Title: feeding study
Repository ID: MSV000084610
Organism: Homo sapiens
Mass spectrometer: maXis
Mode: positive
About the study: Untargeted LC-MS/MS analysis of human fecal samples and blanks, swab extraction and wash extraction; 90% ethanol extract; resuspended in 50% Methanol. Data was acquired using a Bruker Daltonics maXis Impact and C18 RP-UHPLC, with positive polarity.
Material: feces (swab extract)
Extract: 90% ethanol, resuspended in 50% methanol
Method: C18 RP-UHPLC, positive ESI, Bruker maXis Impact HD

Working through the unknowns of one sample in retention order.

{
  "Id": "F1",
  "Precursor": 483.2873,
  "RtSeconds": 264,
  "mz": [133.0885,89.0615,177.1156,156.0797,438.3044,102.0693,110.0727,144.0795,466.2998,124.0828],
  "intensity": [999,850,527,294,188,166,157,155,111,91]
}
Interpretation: Not annotated.

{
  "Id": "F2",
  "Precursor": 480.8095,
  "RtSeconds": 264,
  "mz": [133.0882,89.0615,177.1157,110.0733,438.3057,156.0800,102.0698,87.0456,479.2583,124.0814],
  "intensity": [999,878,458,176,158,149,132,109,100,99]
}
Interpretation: By mass alone: 87.0456 C4H7O2+.

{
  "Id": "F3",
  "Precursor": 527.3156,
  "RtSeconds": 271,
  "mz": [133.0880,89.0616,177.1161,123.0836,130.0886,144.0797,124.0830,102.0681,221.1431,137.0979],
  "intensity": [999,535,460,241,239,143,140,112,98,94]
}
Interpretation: No annotation.

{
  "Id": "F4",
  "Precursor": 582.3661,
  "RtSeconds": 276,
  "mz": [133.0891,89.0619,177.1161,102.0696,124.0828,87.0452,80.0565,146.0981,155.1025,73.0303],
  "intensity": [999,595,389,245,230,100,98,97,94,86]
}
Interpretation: Ion formula probably C31H52NO9+. This scan alone may not settle the call.
Peak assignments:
m/z 87.0452 C4H7O2+
m/z 146.0981 C10H12N+

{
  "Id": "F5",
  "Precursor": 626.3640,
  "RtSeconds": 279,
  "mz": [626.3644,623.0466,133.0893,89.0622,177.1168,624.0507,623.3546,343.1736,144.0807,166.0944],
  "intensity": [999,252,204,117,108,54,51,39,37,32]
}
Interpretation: Ion formula probably C34H49N4O7+. What was isolated is the M+1 isotope of that ion.

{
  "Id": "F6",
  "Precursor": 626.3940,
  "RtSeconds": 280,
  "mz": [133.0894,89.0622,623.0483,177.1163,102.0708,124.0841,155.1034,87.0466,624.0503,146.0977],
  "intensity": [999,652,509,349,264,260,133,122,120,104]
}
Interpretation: Ion formula probably C33H56NO10+. The call may need more than this one scan.

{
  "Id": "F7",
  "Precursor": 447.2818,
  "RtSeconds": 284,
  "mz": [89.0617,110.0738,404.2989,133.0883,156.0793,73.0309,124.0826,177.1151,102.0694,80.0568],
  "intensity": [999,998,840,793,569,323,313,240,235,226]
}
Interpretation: Not annotated.

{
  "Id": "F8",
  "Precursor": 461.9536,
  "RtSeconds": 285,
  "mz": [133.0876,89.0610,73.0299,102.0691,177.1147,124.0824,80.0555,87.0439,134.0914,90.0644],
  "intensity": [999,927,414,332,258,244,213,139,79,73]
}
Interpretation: By mass alone: 89.0610 C4H9O2+, 87.0439 C4H7O2+, 73.0299 C3H5O2+. Often a marker: 89.0610 (polyethylene glycol unit); isomers are possible.

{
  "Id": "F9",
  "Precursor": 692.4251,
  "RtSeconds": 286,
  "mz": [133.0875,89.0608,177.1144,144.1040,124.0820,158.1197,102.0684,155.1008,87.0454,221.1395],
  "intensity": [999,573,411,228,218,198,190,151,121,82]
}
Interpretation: By mass alone: 89.0608 C4H9O2+, 87.0454 C4H7O2+. Often a marker: 89.0608 (polyethylene glycol unit); isomers are possible.

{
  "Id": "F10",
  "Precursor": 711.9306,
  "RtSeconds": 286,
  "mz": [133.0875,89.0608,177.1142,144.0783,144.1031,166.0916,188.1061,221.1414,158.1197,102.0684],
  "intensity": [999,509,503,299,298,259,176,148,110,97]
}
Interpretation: By mass alone: 144.1031 C7H14NO2+, 89.0608 C4H9O2+. Often a marker: 89.0608 (polyethylene glycol unit); isomers are possible.

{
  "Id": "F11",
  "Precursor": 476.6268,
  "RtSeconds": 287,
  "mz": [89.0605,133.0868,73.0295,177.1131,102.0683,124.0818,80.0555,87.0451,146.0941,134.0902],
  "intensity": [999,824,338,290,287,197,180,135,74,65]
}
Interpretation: By mass alone: 89.0605 C4H9O2+, 87.0451 C4H7O2+, 73.0295 C3H5O2+. Often a marker: 89.0605 (polyethylene glycol unit); isomers are possible.

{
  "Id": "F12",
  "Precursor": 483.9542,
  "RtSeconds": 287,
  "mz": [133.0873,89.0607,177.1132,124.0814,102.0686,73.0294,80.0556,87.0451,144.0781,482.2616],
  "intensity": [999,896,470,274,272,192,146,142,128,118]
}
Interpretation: By mass alone: 89.0607 C4H9O2+, 87.0451 C4H7O2+, 73.0294 C3H5O2+. Often a marker: 89.0607 (polyethylene glycol unit); isomers are possible.

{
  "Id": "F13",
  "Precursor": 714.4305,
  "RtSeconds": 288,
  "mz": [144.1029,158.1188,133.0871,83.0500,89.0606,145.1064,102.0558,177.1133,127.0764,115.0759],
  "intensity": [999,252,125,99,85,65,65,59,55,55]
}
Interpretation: By mass alone: 158.1188 C8H16NO2+, 102.0558 C4H8NO2+, 89.0606 C4H9O2+. Candidate ion formulas, none certain: C33H64NO15+ 0.10.

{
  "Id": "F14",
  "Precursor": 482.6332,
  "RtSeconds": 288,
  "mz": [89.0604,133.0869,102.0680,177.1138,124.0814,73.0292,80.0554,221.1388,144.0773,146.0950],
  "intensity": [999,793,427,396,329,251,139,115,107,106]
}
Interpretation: By mass alone: 89.0604 C4H9O2+, 73.0292 C3H5O2+. Often a marker: 89.0604 (polyethylene glycol unit); isomers are possible.

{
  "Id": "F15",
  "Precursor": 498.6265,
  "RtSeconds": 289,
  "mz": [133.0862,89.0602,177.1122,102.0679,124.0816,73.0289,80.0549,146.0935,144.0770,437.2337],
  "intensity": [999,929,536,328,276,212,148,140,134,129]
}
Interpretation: By mass alone: 89.0602 C4H9O2+, 73.0289 C3H5O2+. Often a marker: 89.0602 (polyethylene glycol unit); isomers are possible.

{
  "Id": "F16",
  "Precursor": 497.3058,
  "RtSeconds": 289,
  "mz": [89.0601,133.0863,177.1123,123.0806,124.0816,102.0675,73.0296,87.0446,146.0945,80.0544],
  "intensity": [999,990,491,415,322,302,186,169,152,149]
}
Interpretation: By mass alone: 89.0601 C4H9O2+, 87.0446 C4H7O2+, 73.0296 C3H5O2+. Often a marker: 89.0601 (polyethylene glycol unit); isomers are possible.

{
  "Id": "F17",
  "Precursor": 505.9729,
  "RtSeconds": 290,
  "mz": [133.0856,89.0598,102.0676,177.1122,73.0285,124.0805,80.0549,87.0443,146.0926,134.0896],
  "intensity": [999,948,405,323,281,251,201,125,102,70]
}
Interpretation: By mass alone: 89.0598 C4H9O2+, 87.0443 C4H7O2+, 73.0285 C3H5O2+. Often a marker: 89.0598 (polyethylene glycol unit); isomers are possible.

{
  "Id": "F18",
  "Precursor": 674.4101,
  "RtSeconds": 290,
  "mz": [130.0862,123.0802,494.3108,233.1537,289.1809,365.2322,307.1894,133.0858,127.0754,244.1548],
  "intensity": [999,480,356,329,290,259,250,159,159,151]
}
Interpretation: Candidate ion formulas, none certain: C34H60NO12+ 0.15.

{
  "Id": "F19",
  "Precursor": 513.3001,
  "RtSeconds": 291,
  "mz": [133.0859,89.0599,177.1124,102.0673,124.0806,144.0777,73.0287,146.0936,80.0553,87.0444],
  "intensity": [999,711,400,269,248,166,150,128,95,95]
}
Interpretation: By mass alone: 89.0599 C4H9O2+, 87.0444 C4H7O2+, 73.0287 C3H5O2+. Often a marker: 89.0599 (polyethylene glycol unit); isomers are possible.

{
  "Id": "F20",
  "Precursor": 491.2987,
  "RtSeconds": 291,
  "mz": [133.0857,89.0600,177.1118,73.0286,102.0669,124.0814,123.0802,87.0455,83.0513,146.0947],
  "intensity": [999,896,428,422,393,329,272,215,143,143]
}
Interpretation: By mass alone: 89.0600 C4H9O2+, 87.0455 C4H7O2+, 73.0286 C3H5O2+. Often a marker: 89.0600 (polyethylene glycol unit); isomers are possible.

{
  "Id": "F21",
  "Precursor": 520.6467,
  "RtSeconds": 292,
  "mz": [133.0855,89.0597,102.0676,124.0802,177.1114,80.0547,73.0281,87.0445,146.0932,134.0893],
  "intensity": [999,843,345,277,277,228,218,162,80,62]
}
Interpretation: By mass alone: 89.0597 C4H9O2+, 87.0445 C4H7O2+, 73.0281 C3H5O2+. Often a marker: 89.0597 (polyethylene glycol unit); isomers are possible.

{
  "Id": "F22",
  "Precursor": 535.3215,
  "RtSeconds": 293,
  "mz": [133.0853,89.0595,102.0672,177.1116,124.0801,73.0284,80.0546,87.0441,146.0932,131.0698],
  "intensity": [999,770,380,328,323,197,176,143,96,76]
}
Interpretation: By mass alone: 89.0595 C4H9O2+, 87.0441 C4H7O2+, 73.0284 C3H5O2+. Often a marker: 89.0595 (polyethylene glycol unit); isomers are possible.

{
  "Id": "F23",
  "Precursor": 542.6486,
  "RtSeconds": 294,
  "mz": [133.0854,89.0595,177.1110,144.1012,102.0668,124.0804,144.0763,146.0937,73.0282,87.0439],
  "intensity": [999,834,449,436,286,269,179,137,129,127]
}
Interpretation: By mass alone: 144.0763 C5H10N3O2+, 89.0595 C4H9O2+, 87.0439 C4H7O2+, 73.0282 C3H5O2+. Often a marker: 89.0595 (polyethylene glycol unit); isomers are possible.

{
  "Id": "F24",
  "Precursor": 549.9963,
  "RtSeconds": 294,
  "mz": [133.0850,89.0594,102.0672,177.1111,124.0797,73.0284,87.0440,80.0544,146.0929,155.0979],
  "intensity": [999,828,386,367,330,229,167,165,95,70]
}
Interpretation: By mass alone: 89.0594 C4H9O2+, 87.0440 C4H7O2+, 73.0284 C3H5O2+. Often a marker: 89.0594 (polyethylene glycol unit); isomers are possible.

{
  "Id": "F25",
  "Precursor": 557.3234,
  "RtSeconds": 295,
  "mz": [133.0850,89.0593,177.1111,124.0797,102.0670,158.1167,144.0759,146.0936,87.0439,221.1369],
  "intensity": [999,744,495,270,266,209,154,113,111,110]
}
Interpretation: By mass alone: 144.0759 C5H10N3O2+, 89.0593 C4H9O2+, 87.0439 C4H7O2+. Often a marker: 89.0593 (polyethylene glycol unit); isomers are possible.

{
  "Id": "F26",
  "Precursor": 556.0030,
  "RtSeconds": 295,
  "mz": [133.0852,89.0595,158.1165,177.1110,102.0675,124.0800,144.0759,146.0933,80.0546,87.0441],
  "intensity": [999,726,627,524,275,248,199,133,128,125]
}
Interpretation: By mass alone: 144.0759 C5H10N3O2+, 89.0595 C4H9O2+, 87.0441 C4H7O2+. Often a marker: 89.0595 (polyethylene glycol unit); isomers are possible.

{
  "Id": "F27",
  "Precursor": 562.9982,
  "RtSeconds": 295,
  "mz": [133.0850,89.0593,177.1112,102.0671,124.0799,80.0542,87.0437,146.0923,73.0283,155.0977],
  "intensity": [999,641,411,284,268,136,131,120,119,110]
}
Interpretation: By mass alone: 89.0593 C4H9O2+, 87.0437 C4H7O2+, 73.0283 C3H5O2+. Often a marker: 89.0593 (polyethylene glycol unit); isomers are possible.

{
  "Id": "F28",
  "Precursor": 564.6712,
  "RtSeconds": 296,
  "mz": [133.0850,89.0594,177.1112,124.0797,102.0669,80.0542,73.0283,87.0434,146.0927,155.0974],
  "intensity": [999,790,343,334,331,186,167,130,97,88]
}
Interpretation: By mass alone: 89.0594 C4H9O2+, 87.0434 C4H7O2+, 73.0283 C3H5O2+. Often a marker: 89.0594 (polyethylene glycol unit); isomers are possible.

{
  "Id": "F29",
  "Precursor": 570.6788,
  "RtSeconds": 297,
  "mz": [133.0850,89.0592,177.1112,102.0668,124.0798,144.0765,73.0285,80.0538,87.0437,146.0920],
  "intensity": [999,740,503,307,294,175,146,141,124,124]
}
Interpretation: By mass alone: 146.0920 C5H12N3O2+, 89.0592 C4H9O2+, 87.0437 C4H7O2+, 73.0285 C3H5O2+. Often a marker: 89.0592 (polyethylene glycol unit); isomers are possible.

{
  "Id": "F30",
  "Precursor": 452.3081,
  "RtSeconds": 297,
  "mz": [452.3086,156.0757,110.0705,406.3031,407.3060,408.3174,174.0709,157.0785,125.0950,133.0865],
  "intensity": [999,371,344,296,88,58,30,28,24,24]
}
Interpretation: Losses from the precursor: CO2 to 408.3174, CH2O2 to 406.3031.
